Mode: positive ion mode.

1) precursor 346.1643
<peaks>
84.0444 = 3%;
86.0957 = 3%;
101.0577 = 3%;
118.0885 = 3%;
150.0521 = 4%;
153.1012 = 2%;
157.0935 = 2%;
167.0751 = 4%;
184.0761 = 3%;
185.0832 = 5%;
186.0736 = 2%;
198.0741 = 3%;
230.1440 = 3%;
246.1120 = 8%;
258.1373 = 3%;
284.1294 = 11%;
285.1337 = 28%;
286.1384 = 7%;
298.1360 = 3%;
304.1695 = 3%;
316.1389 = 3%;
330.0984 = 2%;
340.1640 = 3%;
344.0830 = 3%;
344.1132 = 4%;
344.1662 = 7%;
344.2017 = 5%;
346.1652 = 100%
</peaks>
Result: Assigned ions: 246.1120 C14H16NO3+, 86.0957 C5H12N+, 84.0444 C4H6NO+. Ion formula probably C19H24NO5+. Elutes at 83 s.

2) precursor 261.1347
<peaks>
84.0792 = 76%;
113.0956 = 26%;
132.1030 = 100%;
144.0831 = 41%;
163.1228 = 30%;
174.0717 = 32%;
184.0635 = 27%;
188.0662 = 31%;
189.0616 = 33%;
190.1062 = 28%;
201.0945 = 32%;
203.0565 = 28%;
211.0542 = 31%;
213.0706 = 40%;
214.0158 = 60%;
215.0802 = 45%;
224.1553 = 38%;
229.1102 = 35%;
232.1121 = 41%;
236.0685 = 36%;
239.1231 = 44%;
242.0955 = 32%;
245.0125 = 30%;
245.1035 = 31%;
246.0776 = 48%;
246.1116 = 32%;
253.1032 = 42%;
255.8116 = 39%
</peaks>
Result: By mass alone: 163.1228 C10H15N2+, 113.0956 C7H13O+. No confident formula. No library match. Elutes at 85 s.

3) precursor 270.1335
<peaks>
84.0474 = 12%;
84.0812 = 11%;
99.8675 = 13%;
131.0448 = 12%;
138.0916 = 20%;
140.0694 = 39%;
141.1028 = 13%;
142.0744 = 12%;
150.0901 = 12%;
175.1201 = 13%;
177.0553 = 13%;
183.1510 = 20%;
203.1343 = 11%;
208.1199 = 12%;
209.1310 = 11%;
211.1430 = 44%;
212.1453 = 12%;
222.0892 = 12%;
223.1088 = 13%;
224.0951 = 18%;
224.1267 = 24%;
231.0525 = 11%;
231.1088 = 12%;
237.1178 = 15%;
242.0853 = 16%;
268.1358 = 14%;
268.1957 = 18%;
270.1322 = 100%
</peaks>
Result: Precursor loses CH2O2 to 224.1267, C5H8O4 to 138.0916. No confident formula. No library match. Elutes at 82 s.

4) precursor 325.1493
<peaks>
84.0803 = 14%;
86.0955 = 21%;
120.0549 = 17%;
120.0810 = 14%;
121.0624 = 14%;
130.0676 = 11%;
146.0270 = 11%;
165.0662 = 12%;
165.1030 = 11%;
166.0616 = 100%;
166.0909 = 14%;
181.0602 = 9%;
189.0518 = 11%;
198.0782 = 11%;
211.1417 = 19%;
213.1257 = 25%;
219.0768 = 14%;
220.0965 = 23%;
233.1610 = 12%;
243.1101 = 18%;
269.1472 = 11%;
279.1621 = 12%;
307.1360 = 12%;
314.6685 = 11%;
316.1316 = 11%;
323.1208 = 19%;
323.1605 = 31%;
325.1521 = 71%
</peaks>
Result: By mass alone: 120.0549 C6H6N3+, 86.0955 C5H12N+, 84.0803 C5H10N+. Commonly read as 86.0955 (leucine or isoleucine immonium), though other structures fit. No confident formula. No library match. Elutes at 84 s.

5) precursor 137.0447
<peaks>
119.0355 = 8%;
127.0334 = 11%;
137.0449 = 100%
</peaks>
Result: Ion formula probably C4H9O5+. May be an in-source fragment. Elutes at 57 s.

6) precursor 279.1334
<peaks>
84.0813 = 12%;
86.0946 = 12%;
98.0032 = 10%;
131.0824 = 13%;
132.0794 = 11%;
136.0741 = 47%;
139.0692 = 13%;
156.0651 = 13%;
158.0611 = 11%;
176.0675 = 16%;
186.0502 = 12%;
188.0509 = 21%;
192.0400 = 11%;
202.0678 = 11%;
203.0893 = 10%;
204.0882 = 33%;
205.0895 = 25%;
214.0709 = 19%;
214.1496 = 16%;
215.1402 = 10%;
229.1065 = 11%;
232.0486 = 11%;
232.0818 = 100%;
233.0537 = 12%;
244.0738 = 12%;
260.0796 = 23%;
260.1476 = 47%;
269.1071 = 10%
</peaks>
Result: Composition C14H19N2O4+; not identified further. Another ion of the same compound would help confirm this. Elutes at 73 s.

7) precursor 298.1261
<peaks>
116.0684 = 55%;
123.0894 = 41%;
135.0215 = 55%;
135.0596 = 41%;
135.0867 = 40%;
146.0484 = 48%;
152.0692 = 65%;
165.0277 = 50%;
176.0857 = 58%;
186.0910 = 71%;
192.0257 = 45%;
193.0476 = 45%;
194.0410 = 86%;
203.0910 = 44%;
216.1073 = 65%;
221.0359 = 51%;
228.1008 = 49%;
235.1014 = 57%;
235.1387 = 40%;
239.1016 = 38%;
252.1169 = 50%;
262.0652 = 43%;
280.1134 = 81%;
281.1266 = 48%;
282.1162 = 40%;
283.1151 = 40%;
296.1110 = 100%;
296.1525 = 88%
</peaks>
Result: Precursor loses C6H10O4 to 152.0692. Ion formula probably C12H21NNaO6+. Another ion of the same compound would help confirm this. Elutes at 73 s.

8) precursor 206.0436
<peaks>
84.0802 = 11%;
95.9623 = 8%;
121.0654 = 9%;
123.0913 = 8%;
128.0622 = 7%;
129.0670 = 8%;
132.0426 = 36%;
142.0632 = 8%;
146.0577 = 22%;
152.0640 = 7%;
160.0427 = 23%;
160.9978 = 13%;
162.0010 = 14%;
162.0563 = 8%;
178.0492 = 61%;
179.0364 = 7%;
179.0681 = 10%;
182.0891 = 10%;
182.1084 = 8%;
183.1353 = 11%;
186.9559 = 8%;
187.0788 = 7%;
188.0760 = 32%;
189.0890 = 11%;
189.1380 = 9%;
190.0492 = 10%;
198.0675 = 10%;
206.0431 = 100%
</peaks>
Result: Precursor loses CO to 178.0492, C2H2O3 to 132.0426. Composition C10H8NO4+; not identified further. A better scan would help confirm this. Elutes at 87 s.

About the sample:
Species: Mus musculus
Instrument: maXis
Preparation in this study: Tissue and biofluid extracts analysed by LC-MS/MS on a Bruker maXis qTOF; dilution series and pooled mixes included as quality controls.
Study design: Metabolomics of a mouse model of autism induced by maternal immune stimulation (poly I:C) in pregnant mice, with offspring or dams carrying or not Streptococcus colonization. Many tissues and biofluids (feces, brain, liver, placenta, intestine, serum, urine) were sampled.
Material: feces
Treatment: poly I:C, no Streptococcus
Dataset: CalTech murine model autism study 2nd set
